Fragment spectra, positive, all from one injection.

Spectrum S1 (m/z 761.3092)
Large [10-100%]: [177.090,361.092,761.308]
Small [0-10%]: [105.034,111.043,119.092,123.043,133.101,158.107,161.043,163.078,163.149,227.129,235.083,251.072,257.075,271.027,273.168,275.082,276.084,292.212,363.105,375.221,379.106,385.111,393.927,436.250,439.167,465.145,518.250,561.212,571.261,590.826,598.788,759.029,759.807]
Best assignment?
Best ion formula, uncertain: C37H54KO14+. This ion alone may not settle the call. Confidence 0.67. Eluted at 383 s.
Assigned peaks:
  105.034 C7H5O+
  111.043 C6H7O2+
  123.043 C7H7O2+
  133.101 C10H13+
  161.043 C6H9O5+
  177.090 C11H13O2+
  227.129 C12H19O4+
  251.072 C9H15O8+
  257.075 C10H18KO5+
  271.027 C7H11O11+
  273.168 C14H25O5+
  439.167 C20H32KO8+
  465.145 C21H30KO9+
  761.308 C37H54KO14+ (precursor)

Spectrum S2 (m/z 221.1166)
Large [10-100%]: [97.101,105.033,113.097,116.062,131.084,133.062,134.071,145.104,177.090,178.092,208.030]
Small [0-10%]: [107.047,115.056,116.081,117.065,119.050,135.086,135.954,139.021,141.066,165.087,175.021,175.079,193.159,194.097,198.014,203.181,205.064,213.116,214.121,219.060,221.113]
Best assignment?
Best ion formula, uncertain: C13H17O3+. Confidence 0.60. Eluted at 183 s.
Assigned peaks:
  97.101 C7H13+ loss of C6H4O3
  105.033 C7H5O+ loss of C6H12O2
  107.047 C7H7O+ loss of C6H10O2
  119.050 C8H7O+ loss of C5H10O2
  131.084 C10H11+ loss of C3H6O3
  177.090 C11H13O2+ loss of C2H4O

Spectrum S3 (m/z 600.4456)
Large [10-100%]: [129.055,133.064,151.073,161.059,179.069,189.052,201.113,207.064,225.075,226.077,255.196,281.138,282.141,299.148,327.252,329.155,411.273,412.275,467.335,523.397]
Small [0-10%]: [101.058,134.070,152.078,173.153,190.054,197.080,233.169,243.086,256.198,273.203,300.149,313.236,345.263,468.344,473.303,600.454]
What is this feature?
Best ion formula, uncertain: C33H62NO8+. Confidence 0.66. Eluted at 536 s.
Assigned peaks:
  101.058 C5H9O2+
  129.055 C6H9O3+
  133.064 C9H9O+
  151.073 C9H11O2+
  161.059 C10H9O2+
  173.153 C10H21O2+
  179.069 C10H11O3+
  189.052 C11H9O3+
  197.080 C10H13O4+
  201.113 C10H17O4+
  207.064 C11H11O4+
  225.075 C11H13O5+
  243.086 C11H15O6+
  255.196 C15H27O3+
  273.203 C15H29O4+
  281.138 C15H21O5+
  299.148 C15H23O6+
  313.236 C18H33O4+
  327.252 C19H35O4+
  345.263 C19H37O5+
  411.273 C23H39O6+ loss of C10H23NO2
  467.335 C27H47O6+ loss of C6H15NO2
  468.344 C30H46NO3+ loss of C3H16O5
  473.303 C25H45O8+ loss of C8H17N
  523.397 C31H55O6+ loss of C2H7NO2

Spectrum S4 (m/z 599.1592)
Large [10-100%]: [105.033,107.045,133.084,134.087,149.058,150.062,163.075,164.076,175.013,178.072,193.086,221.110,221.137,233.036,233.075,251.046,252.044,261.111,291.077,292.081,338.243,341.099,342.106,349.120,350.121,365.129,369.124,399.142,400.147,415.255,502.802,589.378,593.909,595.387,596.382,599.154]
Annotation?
Likely formula C30H32O9P2 ([M+H]+, ion C30H33O9P2+). This scan alone may not settle the call. Confidence 0.91. Eluted at 387 s.
Possible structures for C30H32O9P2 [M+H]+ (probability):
  CC(COP(=O)(Oc1ccccc1)Oc1ccccc1)OC(C)COP(=O)(Oc1ccccc1)Oc1ccccc1: 13%
  O=P(OCCCOCCCOP(=O)(Oc1ccccc1)Oc1ccccc1)(Oc1ccccc1)Oc1ccccc1 (in silico): 6%
  CC(COCC(C)OP(=O)(Oc1ccccc1)Oc1ccccc1)OP(=O)(Oc1ccccc1)Oc1ccccc1 (in silico): 3%
  none of these: 78%
Assigned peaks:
  105.033 C7H5O+
  133.084 C6H13O3+
  149.058 C9H9O2+
  163.075 C10H11O2+
  175.013 C6H8O4P+
  193.086 C11H13O3+
  221.137 C10H21O5+
  599.154 C30H33O9P2+ (precursor)

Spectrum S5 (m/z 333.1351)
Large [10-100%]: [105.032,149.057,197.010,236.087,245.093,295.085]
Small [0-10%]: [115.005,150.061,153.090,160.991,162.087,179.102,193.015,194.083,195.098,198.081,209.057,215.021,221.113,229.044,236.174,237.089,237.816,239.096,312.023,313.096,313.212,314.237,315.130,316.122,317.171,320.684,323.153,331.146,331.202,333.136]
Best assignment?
Likely calcium adduct ion: CaC17H25O4+. Confidence 0.50. Eluted at 239 s.

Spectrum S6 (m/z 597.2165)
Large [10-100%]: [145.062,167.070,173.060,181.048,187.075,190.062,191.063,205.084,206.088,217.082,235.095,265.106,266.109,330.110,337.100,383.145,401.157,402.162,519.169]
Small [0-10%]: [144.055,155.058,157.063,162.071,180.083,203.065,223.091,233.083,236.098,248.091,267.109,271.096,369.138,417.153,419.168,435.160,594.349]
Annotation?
Best ion formula, uncertain: C28H37O14+. Confidence 0.83. Eluted at 181 s.
Assigned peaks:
  157.063 C11H9O+
  167.070 C9H11O3+
  173.060 C11H9O2+
  181.048 C9H9O4+
  187.075 C12H11O2+
  205.084 C12H13O3+
  217.082 C13H13O3+
  235.095 C13H15O4+
  265.106 C14H17O5+
  271.096 C16H15O4+
  369.138 C14H25O11+
  383.145 C22H23O6+
  401.157 C22H25O7+ loss of C6H12O7
  417.153 C22H25O8+ loss of C6H12O6
  419.168 C22H27O8+ loss of C6H10O6
  435.160 C22H27O9+ loss of C6H10O5
  519.169 C22H31O14+ loss of C6H6

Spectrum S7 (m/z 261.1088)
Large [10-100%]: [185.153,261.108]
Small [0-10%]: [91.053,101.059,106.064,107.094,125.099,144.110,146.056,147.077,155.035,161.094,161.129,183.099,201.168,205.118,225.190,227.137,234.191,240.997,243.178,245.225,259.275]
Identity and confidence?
Best ion formula, uncertain: C13H18NaO4+. The call may need more than this one scan. Eluted at 326 s.

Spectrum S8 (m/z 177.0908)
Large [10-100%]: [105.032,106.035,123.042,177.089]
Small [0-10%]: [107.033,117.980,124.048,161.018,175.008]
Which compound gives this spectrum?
Likely formula C11H12O2 ([M+H]+, ion C11H13O2+). This scan alone may not settle the call. Confidence 0.74. Eluted at 410 s.
Assigned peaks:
  105.032 C7H5O+ loss of C4H8O
  123.042 C7H7O2+ loss of C4H6
  177.089 C11H13O2+ (precursor)

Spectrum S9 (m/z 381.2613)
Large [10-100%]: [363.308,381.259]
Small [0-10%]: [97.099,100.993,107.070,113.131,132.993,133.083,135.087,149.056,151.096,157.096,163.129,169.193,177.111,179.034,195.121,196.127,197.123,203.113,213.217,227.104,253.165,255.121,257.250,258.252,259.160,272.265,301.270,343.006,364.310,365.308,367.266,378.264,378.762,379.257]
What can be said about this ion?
Composition C20H38NaO5+; not identified further. This ion alone may not settle the call. Eluted at 400 s.

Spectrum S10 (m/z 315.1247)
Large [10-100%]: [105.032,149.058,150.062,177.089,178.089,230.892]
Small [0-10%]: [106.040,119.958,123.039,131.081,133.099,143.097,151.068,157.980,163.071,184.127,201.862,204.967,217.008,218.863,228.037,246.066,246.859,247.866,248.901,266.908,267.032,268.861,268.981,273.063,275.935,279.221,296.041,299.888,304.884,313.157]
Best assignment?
[M+H]+ of C18H18O5, probably Diethylene glycol dibenzoate, O=C(OCCOCCOC(=O)c1ccccc1)c1ccccc1. Confidence 0.81. Eluted at 601 s.
Possible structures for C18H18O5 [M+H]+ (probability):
  Diethylene glycol dibenzoate, O=C(OCCOCCOC(=O)c1ccccc1)c1ccccc1: 81%
  none of these: 19%
Assigned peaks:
  105.032 C7H5O+ benzoyl
  133.099 C10H13+ loss of C8H6O5
  149.058 C9H9O2+ (piece *CCOC(=O)c1ccccc1)
  177.089 C11H13O2+ loss of C7H6O3

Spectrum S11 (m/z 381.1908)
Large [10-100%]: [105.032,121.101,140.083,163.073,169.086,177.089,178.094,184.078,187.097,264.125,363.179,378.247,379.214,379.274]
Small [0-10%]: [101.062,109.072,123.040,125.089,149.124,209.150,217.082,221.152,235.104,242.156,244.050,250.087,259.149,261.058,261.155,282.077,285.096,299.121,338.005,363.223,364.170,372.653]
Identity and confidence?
Best ion formula, uncertain: C20H29O7+. Confidence 0.55. Eluted at 302 s.
Assigned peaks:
  105.032 C7H5O+
  121.101 C9H13+
  163.073 C10H11O2+
  169.086 C9H13O3+
  177.089 C11H13O2+
  187.097 C9H15O4+ loss of C11H14O3
  221.152 C14H21O2+ loss of C6H8O5
  285.096 C13H17O7+ loss of C7H12
  363.179 C20H27O6+ loss of H2O

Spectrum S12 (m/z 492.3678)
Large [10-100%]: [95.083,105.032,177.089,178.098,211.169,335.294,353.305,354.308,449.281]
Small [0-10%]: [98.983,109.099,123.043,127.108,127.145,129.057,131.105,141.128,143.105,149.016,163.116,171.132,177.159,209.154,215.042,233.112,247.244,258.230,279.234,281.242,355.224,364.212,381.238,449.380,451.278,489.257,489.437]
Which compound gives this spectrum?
Best ion formula, uncertain: C29H50NO5+. Confidence 0.58. Eluted at 510 s.
Assigned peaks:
  95.083 C7H11+
  105.032 C7H5O+
  109.099 C8H13+
  123.043 C7H7O2+
  131.105 C7H15O2+
  141.128 C9H17O+
  143.105 C8H15O2+
  177.089 C11H13O2+
  209.154 C13H21O2+
  211.169 C13H23O2+
  335.294 C22H39O2+ loss of C7H11NO3
  353.305 C22H41O3+ loss of C7H9NO2
  364.212 C20H30NO5+ loss of C9H20

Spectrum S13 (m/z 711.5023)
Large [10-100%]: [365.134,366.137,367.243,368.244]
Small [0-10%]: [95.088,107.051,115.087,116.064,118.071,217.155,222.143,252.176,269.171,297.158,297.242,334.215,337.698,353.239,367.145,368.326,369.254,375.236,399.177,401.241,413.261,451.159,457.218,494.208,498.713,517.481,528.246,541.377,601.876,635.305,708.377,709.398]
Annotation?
Composition C38H72NaO10+; not identified further. This ion alone may not settle the call. Eluted at 380 s.

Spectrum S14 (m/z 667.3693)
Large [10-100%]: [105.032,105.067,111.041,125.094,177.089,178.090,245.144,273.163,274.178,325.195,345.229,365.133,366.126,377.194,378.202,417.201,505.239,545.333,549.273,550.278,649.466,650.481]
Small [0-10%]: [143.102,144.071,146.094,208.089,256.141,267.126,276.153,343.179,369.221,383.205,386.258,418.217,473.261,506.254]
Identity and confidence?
Best ion formula, uncertain: C35H55O12+. This ion alone may not settle the call. Confidence 0.81. Eluted at 424 s.
Assigned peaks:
  105.032 C7H5O+
  125.094 C8H13O+
  177.089 C11H13O2+
  273.163 C21H21+
  325.195 C25H25+
  345.229 C18H33O6+
  369.221 C20H33O6+
  377.194 C21H29O6+
  383.205 C20H31O7+
  473.261 C20H41O12+ loss of C15H14
  505.239 C27H37O9+ loss of C8H18O3
  545.333 C28H49O10+ loss of C7H6O2

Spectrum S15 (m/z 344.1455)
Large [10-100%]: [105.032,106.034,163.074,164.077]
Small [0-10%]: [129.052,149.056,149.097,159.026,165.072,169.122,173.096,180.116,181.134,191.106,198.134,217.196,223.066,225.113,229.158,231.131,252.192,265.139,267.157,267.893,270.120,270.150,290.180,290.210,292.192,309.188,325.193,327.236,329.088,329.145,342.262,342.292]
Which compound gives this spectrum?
Best ion formula, uncertain: C19H22NO5+. This scan alone may not settle the call. Confidence 0.88. Eluted at 257 s.
Assigned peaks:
  105.032 C7H5O+
  129.052 C6H9O3+
  163.074 C10H11O2+ loss of C9H11NO3
  169.122 C10H17O2+ loss of C9H5NO3
  173.096 C12H13O+ loss of C7H9NO4
  191.106 C12H15O2+ loss of C7H7NO3
  229.158 C16H21O+ loss of C3HNO4
  270.150 C17H20NO2+ loss of C2H2O3

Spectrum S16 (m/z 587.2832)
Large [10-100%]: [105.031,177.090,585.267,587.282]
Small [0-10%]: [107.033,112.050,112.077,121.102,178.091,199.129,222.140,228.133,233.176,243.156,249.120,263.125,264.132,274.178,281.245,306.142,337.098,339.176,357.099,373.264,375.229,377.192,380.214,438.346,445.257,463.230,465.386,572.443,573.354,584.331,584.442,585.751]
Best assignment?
Best ion formula, uncertain: C30H44NaO10+. Confidence 0.54. Eluted at 415 s.
Assigned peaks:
  107.033 C3H7O4+
  121.102 C9H13+
  177.090 C11H13O2+
  199.129 C9H20NaO3+
  233.176 C12H25O4+
  587.282 C30H44NaO10+ (precursor)

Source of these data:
Organism: Homo sapiens
Acquired on: maXis
Preparation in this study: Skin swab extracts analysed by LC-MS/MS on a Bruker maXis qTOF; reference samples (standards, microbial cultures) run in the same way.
Material: skin swab
Data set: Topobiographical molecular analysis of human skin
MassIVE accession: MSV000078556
